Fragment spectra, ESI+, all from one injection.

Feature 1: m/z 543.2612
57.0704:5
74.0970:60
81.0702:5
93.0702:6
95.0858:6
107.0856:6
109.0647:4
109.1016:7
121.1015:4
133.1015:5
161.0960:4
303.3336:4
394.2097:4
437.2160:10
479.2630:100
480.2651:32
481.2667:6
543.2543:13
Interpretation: By mass alone: 109.1016 C8H13+, 107.0856 C8H11+, 95.0858 C7H11+, 93.0702 C7H9+, 57.0704 C4H9+. Formula: undetermined. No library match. Retention 388 s.

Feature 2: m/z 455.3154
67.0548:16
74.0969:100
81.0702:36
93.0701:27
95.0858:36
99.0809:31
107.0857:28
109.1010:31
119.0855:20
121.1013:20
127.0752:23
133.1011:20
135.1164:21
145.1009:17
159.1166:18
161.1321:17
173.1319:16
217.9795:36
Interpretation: Composition C29H43O4+; not identified further. Retention 384 s.
Annotated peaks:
173.1319 = C13H17+
161.1321 = C12H17+
127.0752 = C7H11O2+
119.0855 = C9H11+
109.1010 = C8H13+
107.0857 = C8H11+
99.0809 = C6H11O+
95.0858 = C7H11+
93.0701 = C7H9+
81.0702 = C6H9+
67.0548 = C5H7+

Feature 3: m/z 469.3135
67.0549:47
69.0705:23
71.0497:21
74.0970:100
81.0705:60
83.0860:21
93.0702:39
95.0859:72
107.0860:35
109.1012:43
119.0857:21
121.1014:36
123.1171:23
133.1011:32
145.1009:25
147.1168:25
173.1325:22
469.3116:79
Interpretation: By mass alone: 173.1325 C13H17+, 119.0857 C9H11+, 109.1012 C8H13+, 107.0860 C8H11+, 95.0859 C7H11+, 93.0702 C7H9+, 83.0860 C6H11+, 74.0970 C4H12N+, 71.0497 C4H7O+. Formula: undetermined. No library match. Retention 385 s.

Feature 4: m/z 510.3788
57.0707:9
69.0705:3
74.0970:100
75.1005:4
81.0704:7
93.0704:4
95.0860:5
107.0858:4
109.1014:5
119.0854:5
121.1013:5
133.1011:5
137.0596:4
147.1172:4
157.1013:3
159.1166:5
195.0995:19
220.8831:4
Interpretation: Tentative composition C29H52NO6+. Retention 383 s.
Annotated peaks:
137.0596 = C8H9O2+
119.0854 = C9H11+
109.1014 = C8H13+
107.0858 = C8H11+
95.0860 = C7H11+
93.0704 = C7H9+
81.0704 = C6H9+
57.0707 = C4H9+

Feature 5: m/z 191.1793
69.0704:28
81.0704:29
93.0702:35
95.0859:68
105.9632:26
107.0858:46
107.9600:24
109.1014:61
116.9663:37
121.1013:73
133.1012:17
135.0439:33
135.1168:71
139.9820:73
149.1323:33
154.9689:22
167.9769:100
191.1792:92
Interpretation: Composition C14H23+; not identified further. Retention 384 s.
Annotated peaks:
191.1792 = C14H23+ (precursor)
149.1323 = C11H17+
109.1014 = C8H13+
107.0858 = C8H11+
95.0859 = C7H11+
93.0702 = C7H9+
81.0704 = C6H9+
69.0704 = C5H9+

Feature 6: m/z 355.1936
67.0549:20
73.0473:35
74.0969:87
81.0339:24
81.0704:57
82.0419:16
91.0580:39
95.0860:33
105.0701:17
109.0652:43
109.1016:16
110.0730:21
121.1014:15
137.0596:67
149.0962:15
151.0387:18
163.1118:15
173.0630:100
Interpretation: By mass alone: 163.1118 C11H15O+, 151.0387 C8H7O3+, 149.0962 C10H13O+, 109.1016 C8H13+, 109.0652 C7H9O+, 105.0701 C8H9+, 95.0860 C7H11+, 81.0704 C6H9+, 81.0339 C5H5O+, 74.0969 C4H12N+. Formula: undetermined. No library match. Retention 382 s.

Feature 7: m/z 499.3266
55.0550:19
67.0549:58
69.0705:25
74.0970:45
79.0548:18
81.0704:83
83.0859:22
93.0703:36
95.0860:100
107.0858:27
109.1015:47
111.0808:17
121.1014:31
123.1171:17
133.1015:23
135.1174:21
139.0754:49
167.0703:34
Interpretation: C27H47O8+; most likely C27H46O8 as [M+H]+. No structure assigned. Retention 388 s.
Annotated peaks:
167.0703 = C9H11O3+
139.0754 = C8H11O2+
111.0808 = C7H11O+
109.1015 = C8H13+
107.0858 = C8H11+
95.0860 = C7H11+
93.0703 = C7H9+
83.0859 = C6H11+
81.0704 = C6H9+
79.0548 = C6H7+
69.0705 = C5H9+
67.0549 = C5H7+
55.0550 = C4H7+

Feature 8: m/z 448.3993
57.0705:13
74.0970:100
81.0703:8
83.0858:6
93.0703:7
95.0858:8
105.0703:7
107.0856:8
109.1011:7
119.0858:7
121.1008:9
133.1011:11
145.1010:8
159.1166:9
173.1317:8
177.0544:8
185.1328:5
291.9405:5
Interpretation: Candidate ion formulas, none certain: C25H54NO5+ 0.81. If C25H54NO5+: fragment formulas: 185.1328 C14H17+, 173.1317 C13H17+, 119.0858 C9H11+, 109.1011 C8H13+, 107.0856 C8H11+, 105.0703 C8H9+, 95.0858 C7H11+, 93.0703 C7H9+, 83.0858 C6H11+, 81.0703 C6H9+, 57.0705 C4H9+. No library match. Retention 381 s.

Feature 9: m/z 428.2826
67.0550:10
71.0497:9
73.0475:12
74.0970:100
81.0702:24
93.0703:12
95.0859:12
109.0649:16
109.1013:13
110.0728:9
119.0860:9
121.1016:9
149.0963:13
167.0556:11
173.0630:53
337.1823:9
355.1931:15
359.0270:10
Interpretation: Candidate ion formulas, none certain: C23H42NO4S+ 0.65. Top candidate: [M+H]+ of C23H41NO4S. If C23H42NO4S+: peaks explained: 355.1931 C19H31O4S+, 173.0630 C8H13O2S+, 149.0963 C10H13O+, 119.0860 C9H11+, 109.1013 C8H13+, 109.0649 C7H9O+, 95.0859 C7H11+, 93.0703 C7H9+, 81.0702 C6H9+, 74.0970 C4H12N+, 71.0497 C4H7O+, 67.0550 C5H7+. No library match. Retention 381 s.

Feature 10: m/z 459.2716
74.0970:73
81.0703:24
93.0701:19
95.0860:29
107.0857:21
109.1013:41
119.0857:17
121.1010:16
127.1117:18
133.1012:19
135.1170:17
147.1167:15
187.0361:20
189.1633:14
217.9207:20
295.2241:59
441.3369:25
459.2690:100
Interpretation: By mass alone: 127.1117 C8H15O+, 119.0857 C9H11+, 109.1013 C8H13+, 107.0857 C8H11+, 95.0860 C7H11+, 93.0701 C7H9+, 81.0703 C6H9+, 74.0970 C4H12N+. Formula: undetermined. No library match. Retention 382 s.

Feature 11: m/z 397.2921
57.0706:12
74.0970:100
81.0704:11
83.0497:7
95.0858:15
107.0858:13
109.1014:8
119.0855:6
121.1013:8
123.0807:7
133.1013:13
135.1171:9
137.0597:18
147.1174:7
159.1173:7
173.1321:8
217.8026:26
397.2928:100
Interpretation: By mass alone: 123.0807 C8H11O+, 119.0855 C9H11+, 109.1014 C8H13+, 107.0858 C8H11+, 95.0858 C7H11+, 83.0497 C5H7O+, 81.0704 C6H9+, 74.0970 C4H12N+. Formula: undetermined. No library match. Retention 381 s.

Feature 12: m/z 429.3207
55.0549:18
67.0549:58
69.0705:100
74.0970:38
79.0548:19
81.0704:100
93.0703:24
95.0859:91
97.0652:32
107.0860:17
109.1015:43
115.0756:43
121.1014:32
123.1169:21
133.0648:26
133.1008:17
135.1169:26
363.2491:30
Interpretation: By mass alone: 115.0756 C6H11O2+, 109.1015 C8H13+, 107.0860 C8H11+, 97.0652 C6H9O+, 95.0859 C7H11+, 93.0703 C7H9+, 81.0704 C6H9+, 79.0548 C6H7+, 74.0970 C4H12N+. Formula: undetermined. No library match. Retention 384 s.

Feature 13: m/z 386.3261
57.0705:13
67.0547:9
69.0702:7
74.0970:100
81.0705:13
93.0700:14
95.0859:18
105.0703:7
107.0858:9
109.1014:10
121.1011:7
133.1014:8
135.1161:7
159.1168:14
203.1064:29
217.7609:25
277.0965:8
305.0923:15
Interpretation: Tentative composition C22H44NO4+. Retention 384 s.
Annotated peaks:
109.1014 = C8H13+
107.0858 = C8H11+
105.0703 = C8H9+
95.0859 = C7H11+
93.0700 = C7H9+
81.0705 = C6H9+
74.0970 = C4H12N+
69.0702 = C5H9+
67.0547 = C5H7+
57.0705 = C4H9+

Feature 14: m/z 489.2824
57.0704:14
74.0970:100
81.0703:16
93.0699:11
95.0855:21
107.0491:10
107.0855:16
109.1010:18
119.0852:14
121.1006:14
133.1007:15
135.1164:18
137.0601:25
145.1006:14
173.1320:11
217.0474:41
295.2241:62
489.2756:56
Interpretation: By mass alone: 137.0601 C8H9O2+, 109.1010 C8H13+, 107.0855 C8H11+, 107.0491 C7H7O+, 95.0855 C7H11+, 93.0699 C7H9+, 81.0703 C6H9+, 74.0970 C4H12N+, 57.0704 C4H9+. Formula: undetermined. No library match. Retention 382 s.

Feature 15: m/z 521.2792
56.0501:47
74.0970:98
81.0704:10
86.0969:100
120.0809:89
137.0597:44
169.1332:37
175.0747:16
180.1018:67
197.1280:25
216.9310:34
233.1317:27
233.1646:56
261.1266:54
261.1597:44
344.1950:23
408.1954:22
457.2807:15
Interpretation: By mass alone: 120.0809 C8H10N+, 86.0969 C5H12N+, 81.0704 C6H9+, 74.0970 C4H12N+. Commonly read as 120.0809 (phenylalanine immonium), 86.0969 (leucine or isoleucine immonium), though other structures fit. Formula: undetermined. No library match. Retention 388 s.

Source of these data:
Source given for the study: environmental samples
Mass spectrometer: Q Exactive HF
Preparation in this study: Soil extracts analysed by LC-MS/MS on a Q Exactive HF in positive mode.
Material: forest soil
Setting: forest
Method: positive mode LC-MS/MS, Q Exactive HF
Study: Tuebingen Forest Soil Meta-Metabolome
Tags: Soil, Meta-Metabolome
